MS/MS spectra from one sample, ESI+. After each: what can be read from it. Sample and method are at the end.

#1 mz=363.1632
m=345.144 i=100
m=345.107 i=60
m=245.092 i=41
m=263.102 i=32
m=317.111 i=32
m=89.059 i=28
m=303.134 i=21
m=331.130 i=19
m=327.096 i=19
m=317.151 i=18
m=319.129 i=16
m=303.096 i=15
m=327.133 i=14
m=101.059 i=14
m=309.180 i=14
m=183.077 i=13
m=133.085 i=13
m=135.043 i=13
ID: Low-mass fragments fit 133.085 C6H13O3+, 101.059 C5H9O2+, 89.059 C4H9O2+. Possible markers: 89.059 (polyethylene glycol unit). tR 2.9 min.

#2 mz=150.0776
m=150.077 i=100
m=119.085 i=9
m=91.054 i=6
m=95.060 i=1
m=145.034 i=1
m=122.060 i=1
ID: Low-mass fragments fit 122.060 C7H8NO+, 95.060 C5H7N2+, 91.054 C7H7+. Possible markers: 91.054 (benzyl or tropylium). tR 0.8 min.

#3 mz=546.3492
m=115.075 i=100 <C6H11O2+>
m=133.086 i=17 <C6H13O3+>
m=89.059 i=16 <C4H9O2+>
m=180.102 i=9 <C10H14NO2+>
m=421.198 i=9
m=117.055 i=8 <C5H9O3+>
m=156.077 i=8
m=514.214 i=8
m=238.761 i=6
m=317.114 i=4
m=403.187 i=4
m=431.056 i=4
m=247.237 i=4
m=428.408 i=4
m=82.910 i=4
m=200.800 i=4
m=417.325 i=3
m=377.094 i=3
ID: Ion formula probably C24H52NO12+. tR 5.7 min.

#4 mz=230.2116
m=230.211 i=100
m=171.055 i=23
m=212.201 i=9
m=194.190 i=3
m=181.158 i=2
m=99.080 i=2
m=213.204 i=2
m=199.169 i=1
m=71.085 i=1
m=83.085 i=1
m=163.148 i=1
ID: Likely formula C13H27NO2 ([M+H]+, ion C13H28NO2+). tR 5.1 min.

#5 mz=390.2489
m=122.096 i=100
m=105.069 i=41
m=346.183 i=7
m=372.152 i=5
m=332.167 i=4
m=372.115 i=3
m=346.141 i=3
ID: Low-mass fragments fit 122.096 C8H12N+, 105.069 C8H9+. tR 2.1 min.

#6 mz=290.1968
m=88.075 i=100 <C4H10NO+>
m=106.086 i=79 <C4H12NO2+ loss of C10H16O3>
m=163.075 i=77
m=229.143 i=75 <C12H21O4+ loss of C2H7NO>
m=195.101 i=48 <C11H15O3+ loss of C3H13NO2>
m=273.115 i=34
m=181.086 i=29
m=135.080 i=26 <C9H11O+ loss of C5H17NO4>
m=213.112 i=24 <C11H17O4+ loss of C3H11NO>
m=272.186 i=22
m=189.054 i=19
m=213.058 i=18
m=272.127 i=16
m=199.096 i=12
m=121.064 i=12 <C8H9O+ loss of C6H19NO4>
m=258.111 i=9
m=70.065 i=9 <C4H8N+>
m=115.075 i=9 <C6H11O2+ loss of C8H17NO3>
ID: Likely formula C14H27NO5 ([M+H]+, ion C14H28NO5+). This scan alone may not settle the call. tR 4.8 min.
Ranked candidates for C14H27NO5 [M+H]+: O=C(O)CCCCCCCCC(=O)OCCNCCO (in silico) (0.10); 10-[bis(2-hydroxyethyl)amino]-10-oxodecanoic acid, O=C(O)CCCCCCCCC(=O)N(CCO)CCO (in silico) (0.03); none of these (0.87)

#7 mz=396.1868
m=322.185 i=100 <C14H28NO7+ loss of C2H2O3>
m=218.138 i=98 <C10H20NO4+ loss of C6H10O6>
m=218.102 i=46 <C9H16NO5+ loss of C7H14O5>
m=350.180 i=35 <C15H28NO8+ loss of CH2O2>
m=334.185 i=32 <C15H28NO7+ loss of CH2O3>
m=190.107 i=14 <C8H16NO4+>
m=117.054 i=12 <C5H9O3+>
m=262.128 i=11 <C11H20NO6+ loss of C5H10O4>
m=227.005 i=10
m=306.155 i=6
m=234.133 i=6 <C10H20NO5+ loss of C6H10O5>
m=246.133 i=6 <C11H20NO5+ loss of C5H10O5>
m=144.101 i=5 <C7H14NO2+>
m=128.070 i=5 <C6H10NO2+>
m=130.086 i=4
m=174.112 i=4
m=378.154 i=3
m=146.117 i=3
ID: Composition C16H30NO10+; not identified further. Likely class: Carboxylic acids and derivatives. This scan alone may not settle the call. tR 2.9 min.

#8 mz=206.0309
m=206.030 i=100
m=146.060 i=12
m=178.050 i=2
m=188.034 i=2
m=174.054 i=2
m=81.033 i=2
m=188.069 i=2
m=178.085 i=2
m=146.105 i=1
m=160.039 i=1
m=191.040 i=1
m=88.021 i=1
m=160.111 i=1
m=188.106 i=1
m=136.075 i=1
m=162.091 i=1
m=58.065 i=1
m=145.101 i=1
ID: Low-mass fragments fit 58.065 C3H8N+. tR 1.8 min.

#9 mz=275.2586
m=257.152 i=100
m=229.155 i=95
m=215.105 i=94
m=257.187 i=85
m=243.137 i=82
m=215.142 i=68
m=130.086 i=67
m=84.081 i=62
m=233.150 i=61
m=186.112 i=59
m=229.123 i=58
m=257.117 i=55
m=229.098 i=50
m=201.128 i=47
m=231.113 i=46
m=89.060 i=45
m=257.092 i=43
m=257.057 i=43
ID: Low-mass fragments fit 89.060 C4H9O2+. Possible markers: 89.060 (polyethylene glycol unit). tR 1.2 min.

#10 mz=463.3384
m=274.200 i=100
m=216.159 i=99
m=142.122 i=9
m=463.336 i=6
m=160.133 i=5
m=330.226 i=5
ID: Candidate ion formulas, none certain: C23H47N2O7+ 0.84. Under C23H47N2O7+: fragments: 330.226 C17H32NO5+, 274.200 C14H28NO4+, 216.159 C11H22NO3+, 160.133 C8H18NO2+, 142.122 C8H16NO+. tR 5.7 min.

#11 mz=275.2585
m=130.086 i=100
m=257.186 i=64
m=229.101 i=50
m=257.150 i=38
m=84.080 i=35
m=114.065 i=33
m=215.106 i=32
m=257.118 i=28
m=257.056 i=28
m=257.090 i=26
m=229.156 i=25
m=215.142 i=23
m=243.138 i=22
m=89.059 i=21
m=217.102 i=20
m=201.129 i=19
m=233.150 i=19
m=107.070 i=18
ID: Low-mass fragments fit 107.070 C4H11O3+, 89.059 C4H9O2+. Possible markers: 89.059 (polyethylene glycol unit). tR 1.6 min.

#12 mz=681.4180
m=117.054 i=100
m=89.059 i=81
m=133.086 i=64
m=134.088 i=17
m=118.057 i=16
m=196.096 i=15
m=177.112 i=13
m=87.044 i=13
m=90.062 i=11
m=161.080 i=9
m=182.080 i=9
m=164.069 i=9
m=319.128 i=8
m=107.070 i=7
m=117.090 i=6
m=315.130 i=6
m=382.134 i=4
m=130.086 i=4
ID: Low-mass fragments fit 133.086 C6H13O3+, 117.054 C5H9O3+, 107.070 C4H11O3+, 89.059 C4H9O2+, 87.044 C4H7O2+. Possible markers: 133.086 (polyethylene glycol unit), 89.059 (polyethylene glycol unit). tR 4.4 min.

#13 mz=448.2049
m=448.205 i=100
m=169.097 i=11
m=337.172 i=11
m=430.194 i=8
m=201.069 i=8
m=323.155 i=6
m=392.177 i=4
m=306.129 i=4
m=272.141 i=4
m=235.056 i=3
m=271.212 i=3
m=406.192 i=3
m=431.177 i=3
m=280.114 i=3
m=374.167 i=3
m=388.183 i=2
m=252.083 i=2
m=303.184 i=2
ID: Mass differences fit NH3 to 431.177, C2H2O to 406.192. Low-mass fragments fit 169.097 C8H13N2O2+. Candidate ion formulas, none certain: C26H30N3O2S+ 0.40; C20H31N3NaO7+ 0.38. tR 2.0 min.

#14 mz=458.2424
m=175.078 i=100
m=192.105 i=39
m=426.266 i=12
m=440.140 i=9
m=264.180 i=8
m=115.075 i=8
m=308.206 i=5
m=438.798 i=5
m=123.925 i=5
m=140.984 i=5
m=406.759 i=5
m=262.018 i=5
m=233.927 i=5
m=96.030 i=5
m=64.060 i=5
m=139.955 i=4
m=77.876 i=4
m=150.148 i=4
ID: Low-mass fragments fit 115.075 C6H11O2+. Candidate ion formulas, none certain: C19H40NO9S+ 0.16. tR 3.0 min.

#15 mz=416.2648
m=150.127 i=100 <C10H16N+>
m=119.085 i=10 <C9H11+>
m=91.054 i=4 <C7H7+>
ID: Ion formula probably C21H38NO7+. This scan alone may not settle the call. tR 3.0 min.

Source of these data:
Source given for the study: environmental samples
Acquired on: LTQ Orbitrap Elite
Latitude and longitude as deposited: 32.55 N, 117.08 W
Extract: PPL solid-phase extraction
Setting: river water (Tijuana River)
Site: Tijuana River
Method: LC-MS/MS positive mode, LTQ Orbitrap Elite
Material: seawater or river water
Study: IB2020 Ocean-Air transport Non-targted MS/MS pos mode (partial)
